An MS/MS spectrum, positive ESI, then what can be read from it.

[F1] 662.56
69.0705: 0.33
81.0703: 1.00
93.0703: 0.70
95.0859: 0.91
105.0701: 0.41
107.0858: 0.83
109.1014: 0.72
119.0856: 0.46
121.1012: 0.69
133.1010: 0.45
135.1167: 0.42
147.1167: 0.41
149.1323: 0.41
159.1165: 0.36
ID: Small ions: 109.1014 C8H13+, 107.0858 C8H11+, 95.0859 C7H11+, 93.0703 C7H9+, 81.0703 C6H9+. No confident formula. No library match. Retention time: 537 s.

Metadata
Species: Euphorbiaceae
Mass spectrometer: Q-Exactive Plus
Preparation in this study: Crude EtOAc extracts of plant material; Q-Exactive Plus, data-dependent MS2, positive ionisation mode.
Extract: ethyl acetate
Method: Q-Exactive Plus, ddMS2, positive mode
Material: plant crude extract
Setting: New Caledonia
Title: New Caledonian Euphorbiaceae part1
